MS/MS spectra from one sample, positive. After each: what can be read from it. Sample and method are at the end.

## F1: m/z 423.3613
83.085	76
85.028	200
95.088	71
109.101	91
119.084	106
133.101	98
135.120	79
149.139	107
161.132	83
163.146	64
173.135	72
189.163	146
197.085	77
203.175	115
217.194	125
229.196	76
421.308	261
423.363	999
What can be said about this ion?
Ion formula probably C30H47O+. Eluted at 435 s.

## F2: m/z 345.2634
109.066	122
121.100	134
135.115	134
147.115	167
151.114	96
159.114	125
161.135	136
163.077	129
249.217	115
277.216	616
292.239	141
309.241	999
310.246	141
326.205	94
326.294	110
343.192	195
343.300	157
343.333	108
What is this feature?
Ion formula probably C19H37O5+. Confidence 0.87. Eluted at 394 s.
Assigned peaks: 109.066 C7H9O+ | 121.100 C9H13+ | 163.077 C10H11O2+ | 277.216 C18H29O2+ | 292.239 C19H32O2+• | 309.241 C19H33O3+

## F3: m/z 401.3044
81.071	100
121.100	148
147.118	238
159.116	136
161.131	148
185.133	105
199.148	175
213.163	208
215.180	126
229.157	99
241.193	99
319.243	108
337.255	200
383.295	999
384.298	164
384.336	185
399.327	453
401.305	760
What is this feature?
Tentatively CCOC(=O)CCC(C)C1CCC2C3C(O)CC4CC(O)CCC4(C)C3CC(O)C12C or a related isomer (C26H44O5, [M+H-2H2O]+). Class: Steroids and steroid derivatives. Confidence 0.54. Eluted at 410 s.
Possible structures for C26H44O5 [M+H-2H2O]+ (probability): CCOC(=O)CCC(C)C1CCC2C3C(O)CC4CC(O)CCC4(C)C3CC(O)C12C 20% | CCOC(=O)CCC(C)C1CCC2C3C(O)C(O)C4CC(O)CCC4(C)C3CCC12C 5% | something else 75%
Assigned peaks: 81.071 C6H9+ | 121.100 C9H13+ | 147.118 C11H15+ | 185.133 C14H17+ | 199.148 C15H19+ | 213.163 C16H21+ | 215.180 C16H23+ | 229.157 C16H21O+ | 319.243 C24H31+ | 337.255 C24H33O+ | 383.295 C26H39O2+ | 401.305 C26H41O3+ precursor

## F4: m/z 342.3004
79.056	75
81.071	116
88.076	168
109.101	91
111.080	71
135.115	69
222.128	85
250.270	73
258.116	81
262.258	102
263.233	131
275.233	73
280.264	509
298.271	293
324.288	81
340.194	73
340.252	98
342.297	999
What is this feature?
Small ions: 88.076 C4H10NO+. No confident formula. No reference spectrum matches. Eluted at 404 s.

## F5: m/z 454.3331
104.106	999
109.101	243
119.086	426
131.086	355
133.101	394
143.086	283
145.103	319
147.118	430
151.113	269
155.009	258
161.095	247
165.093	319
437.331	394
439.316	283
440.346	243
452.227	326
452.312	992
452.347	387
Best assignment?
Small ions: 151.113 C10H15O+, 145.103 C11H13+, 143.086 C11H11+, 131.086 C10H11+, 119.086 C9H11+, 104.106 C5H14NO+. Commonly read as 104.106 (choline), though other structures fit. Tentative formulas, best first: C22H49NO6P+ 0.10. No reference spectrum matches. Eluted at 397 s.

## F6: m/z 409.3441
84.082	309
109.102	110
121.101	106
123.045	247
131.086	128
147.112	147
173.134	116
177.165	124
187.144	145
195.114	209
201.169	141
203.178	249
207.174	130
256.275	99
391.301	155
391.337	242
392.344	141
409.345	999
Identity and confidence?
Small ions: 173.134 C13H17+, 131.086 C10H11+, 121.101 C9H13+, 109.102 C8H13+. No confident formula. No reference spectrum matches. Eluted at 439 s.

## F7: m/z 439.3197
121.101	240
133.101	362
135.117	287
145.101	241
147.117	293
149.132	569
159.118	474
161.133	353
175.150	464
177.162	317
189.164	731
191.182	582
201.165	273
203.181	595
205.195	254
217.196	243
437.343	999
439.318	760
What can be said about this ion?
Ion formula probably C29H43O3+. This scan alone may not settle the call. Confidence 0.85. Eluted at 436 s.
Assigned peaks: 121.101 C9H13+ | 133.101 C10H13+ | 135.117 C10H15+ | 145.101 C11H13+ | 147.117 C11H15+ | 149.132 C11H17+ | 159.118 C12H15+ | 161.133 C12H17+ | 189.164 C14H21+ | 201.165 C15H21+ | 203.181 C15H23+ | 205.195 C15H25+ | 217.196 C16H25+ | 439.318 C29H43O3+ precursor

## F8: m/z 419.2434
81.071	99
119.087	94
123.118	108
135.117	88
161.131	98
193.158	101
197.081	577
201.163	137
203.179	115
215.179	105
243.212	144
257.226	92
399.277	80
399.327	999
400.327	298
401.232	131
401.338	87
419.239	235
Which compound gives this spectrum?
Ion formula probably C24H35O6+. This scan alone may not settle the call. Confidence 0.80. Eluted at 465 s.
Assigned peaks: 81.071 C6H9+ | 119.087 C9H11+ | 123.118 C9H15+ | 135.117 C10H15+ | 193.158 C13H21O+ | 197.081 C10H13O4+ | 201.163 C15H21+ | 203.179 C15H23+ | 215.179 C16H23+ | 243.212 C18H27+ | 257.226 C19H29+ | 401.232 C24H33O5+ | 419.239 C24H35O6+ precursor

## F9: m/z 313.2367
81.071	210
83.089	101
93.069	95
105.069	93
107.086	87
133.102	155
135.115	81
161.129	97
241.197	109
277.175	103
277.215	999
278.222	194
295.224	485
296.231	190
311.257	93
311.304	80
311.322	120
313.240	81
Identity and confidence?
Likely formula C18H32O4 ([M+H]+, ion C18H33O4+). Confidence 0.73. Eluted at 429 s.
Assigned peaks: 81.071 C6H9+ | 105.069 C8H9+ | 107.086 C8H11+ | 133.102 C10H13+ | 241.197 C18H25+ | 277.215 C18H29O2+ | 313.240 C18H33O4+ precursor

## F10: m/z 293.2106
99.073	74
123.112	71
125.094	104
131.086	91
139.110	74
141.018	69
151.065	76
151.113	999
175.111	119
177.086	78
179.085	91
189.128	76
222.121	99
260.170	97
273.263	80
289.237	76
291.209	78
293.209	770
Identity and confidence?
Tentative formulas, best first: C18H29O3+ 0.72. Under C18H29O3+: assigned ions: 189.128 C13H17O+, 175.111 C12H15O+, 151.113 C10H15O+, 131.086 C10H11+. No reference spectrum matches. Eluted at 411 s.

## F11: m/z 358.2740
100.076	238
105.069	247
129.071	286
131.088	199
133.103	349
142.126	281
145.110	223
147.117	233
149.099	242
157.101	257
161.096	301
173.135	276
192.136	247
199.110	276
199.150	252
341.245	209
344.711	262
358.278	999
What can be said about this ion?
Ion formula probably C23H36NO2+. Some main peaks are unassigned, so the spectrum may be mixed. Eluted at 407 s.

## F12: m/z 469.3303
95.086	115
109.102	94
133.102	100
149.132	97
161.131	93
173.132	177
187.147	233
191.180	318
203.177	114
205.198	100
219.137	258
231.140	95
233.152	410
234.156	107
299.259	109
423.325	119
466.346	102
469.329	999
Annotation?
Ion formula C30H45O4+; adduct and structure open. This scan alone may not settle the call. Confidence 0.96. Eluted at 412 s.
Possible structures for C30H44O4 [M+H]+ (probability): C=C(C)C1CCC2(C(=O)O)CCC3(C)C(CCC4C5(C)C=C(O)C(=O)C(C)(C)C5CCC43C)C12 12% | something else 88%
Assigned peaks: 95.086 C7H11+ | 109.102 C8H13+ | 133.102 C10H13+ | 149.132 C11H17+ | 173.132 C13H17+ | 187.147 C14H19+ | 191.180 C14H23+ | 219.137 C14H19O2+ | 231.140 C15H19O2+ | 233.152 C15H21O2+ | 299.259 C18H35O3+ | 423.325 C29H43O2+ | 469.329 C30H45O4+ precursor

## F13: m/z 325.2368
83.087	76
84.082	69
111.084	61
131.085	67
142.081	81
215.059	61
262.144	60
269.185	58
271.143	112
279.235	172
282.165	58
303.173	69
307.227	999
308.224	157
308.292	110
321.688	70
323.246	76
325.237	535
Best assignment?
Ion formula probably C19H33O4+. Confidence 0.63. Eluted at 433 s.
Assigned peaks: 83.087 C6H11+ | 131.085 C10H11+ | 307.227 C19H31O3+ | 325.237 C19H33O4+ precursor

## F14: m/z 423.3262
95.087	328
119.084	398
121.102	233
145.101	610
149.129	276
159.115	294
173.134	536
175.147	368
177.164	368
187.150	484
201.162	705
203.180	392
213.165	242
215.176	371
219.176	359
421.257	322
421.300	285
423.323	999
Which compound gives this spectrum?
Ion formula C29H43O2+; adduct and structure open. Eluted at 407 s.

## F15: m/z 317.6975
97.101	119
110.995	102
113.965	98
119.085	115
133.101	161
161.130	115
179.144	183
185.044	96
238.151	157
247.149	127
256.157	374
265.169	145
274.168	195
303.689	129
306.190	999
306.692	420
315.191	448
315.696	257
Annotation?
Small ions: 97.101 C7H13+. No confident formula. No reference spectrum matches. Eluted at 463 s.

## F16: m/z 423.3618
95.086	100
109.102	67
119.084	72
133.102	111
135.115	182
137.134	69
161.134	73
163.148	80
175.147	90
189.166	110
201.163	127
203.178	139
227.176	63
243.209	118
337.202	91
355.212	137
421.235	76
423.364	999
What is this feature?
Ion formula C30H47O+; adduct and structure open. This scan alone may not settle the call. Eluted at 457 s.

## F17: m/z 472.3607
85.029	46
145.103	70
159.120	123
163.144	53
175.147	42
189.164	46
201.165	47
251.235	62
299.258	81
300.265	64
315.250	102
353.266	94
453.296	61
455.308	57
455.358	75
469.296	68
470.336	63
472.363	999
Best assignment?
Small ions: 163.144 C7H19N2O2+, 85.029 C4H5O2+. No confident formula. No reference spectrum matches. Eluted at 424 s.

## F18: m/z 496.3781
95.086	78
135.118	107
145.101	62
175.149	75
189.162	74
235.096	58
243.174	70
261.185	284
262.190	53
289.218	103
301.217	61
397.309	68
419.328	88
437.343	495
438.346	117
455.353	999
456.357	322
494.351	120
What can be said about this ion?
Ion formula probably C32H50NO3+. Another ion of the same compound would help confirm this. Confidence 0.78. Eluted at 409 s.
Assigned peaks: 95.086 C7H11+ | 135.118 C10H15+ | 145.101 C11H13+ | 175.149 C13H19+ | 243.174 C17H23O+ | 261.185 C17H25O2+ | 289.218 C19H29O2+ | 301.217 C20H29O2+ | 397.309 C27H41O2+ | 437.343 C30H45O2+ | 455.353 C30H47O3+

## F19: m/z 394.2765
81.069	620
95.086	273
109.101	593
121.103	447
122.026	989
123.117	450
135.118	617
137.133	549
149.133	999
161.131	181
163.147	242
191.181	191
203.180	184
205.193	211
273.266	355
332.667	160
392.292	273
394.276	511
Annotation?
Ion formula probably C23H40NO2S+. Confidence 0.58. Eluted at 444 s.
Possible structures for C23H39NO2S [M+H]+ (probability): S-geranylgeranyl-cysteine, CC(C)=CCCC(C)=CCCC(C)=CCCC(C)=CCSCC(N)C(=O)O 44% | something else 56%
Assigned peaks: 81.069 C6H9+ | 95.086 C7H11+ | 109.101 C8H13+ | 121.103 C9H13+ | 122.026 C3H8NO2S+ | 123.117 C9H15+ | 135.118 C10H15+ | 137.133 C10H17+ | 149.133 C11H17+ | 191.181 C14H23+ | 203.180 C15H23+ | 394.276 C23H40NO2S+ precursor

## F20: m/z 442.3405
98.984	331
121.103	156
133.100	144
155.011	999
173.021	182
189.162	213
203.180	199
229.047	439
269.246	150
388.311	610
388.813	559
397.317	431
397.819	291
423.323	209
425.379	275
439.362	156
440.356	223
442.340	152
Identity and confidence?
Neutral losses: 3 H2O to 388.311. Small ions: 121.103 C9H13+. No confident formula. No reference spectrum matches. Eluted at 411 s.

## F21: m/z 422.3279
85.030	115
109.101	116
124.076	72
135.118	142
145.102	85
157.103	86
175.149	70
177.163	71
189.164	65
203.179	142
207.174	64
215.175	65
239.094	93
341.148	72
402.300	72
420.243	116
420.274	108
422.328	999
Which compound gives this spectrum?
Ion formula probably C25H44NO4+. This scan alone may not settle the call. Eluted at 416 s.

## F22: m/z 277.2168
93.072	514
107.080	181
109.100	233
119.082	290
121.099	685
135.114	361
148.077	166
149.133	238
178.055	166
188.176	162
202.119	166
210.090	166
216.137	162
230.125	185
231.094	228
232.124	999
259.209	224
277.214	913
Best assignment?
Ion formula probably C18H29O2+. Some main peaks are unassigned, so the spectrum may be mixed. Eluted at 405 s.

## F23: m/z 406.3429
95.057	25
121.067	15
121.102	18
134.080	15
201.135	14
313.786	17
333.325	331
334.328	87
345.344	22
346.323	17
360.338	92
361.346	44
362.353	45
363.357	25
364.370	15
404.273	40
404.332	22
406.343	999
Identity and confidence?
Ion formula probably C24H44N3O2+. This scan alone may not settle the call. Confidence 0.81. Eluted at 402 s.
Assigned peaks: 121.102 C9H13+ | 333.325 C22H41N2+ | 346.323 C22H40N3+ | 360.338 C23H42N3+ | 361.346 C23H43N3+• | 362.353 C23H44N3+ | 406.343 C24H44N3O2+ precursor

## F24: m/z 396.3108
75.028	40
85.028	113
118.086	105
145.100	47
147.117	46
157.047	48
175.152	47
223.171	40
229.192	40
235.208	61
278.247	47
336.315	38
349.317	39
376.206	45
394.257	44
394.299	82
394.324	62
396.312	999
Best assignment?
Ion formula probably C23H42NO4+. Eluted at 397 s.

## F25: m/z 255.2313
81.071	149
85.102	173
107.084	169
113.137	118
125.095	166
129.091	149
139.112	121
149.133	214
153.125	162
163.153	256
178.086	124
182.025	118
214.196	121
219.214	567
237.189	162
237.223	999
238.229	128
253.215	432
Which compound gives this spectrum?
Ion formula C16H31O2+; adduct and structure open. Eluted at 426 s.

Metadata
Organism: Mus musculus
MS platform: maXis
Preparation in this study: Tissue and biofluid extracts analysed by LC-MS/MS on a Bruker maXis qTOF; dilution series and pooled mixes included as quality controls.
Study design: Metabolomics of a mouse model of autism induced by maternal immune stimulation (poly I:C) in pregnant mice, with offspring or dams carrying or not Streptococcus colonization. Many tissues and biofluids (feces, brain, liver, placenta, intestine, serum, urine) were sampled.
Treatment: saline, Streptococcus
Material: cecum
Study: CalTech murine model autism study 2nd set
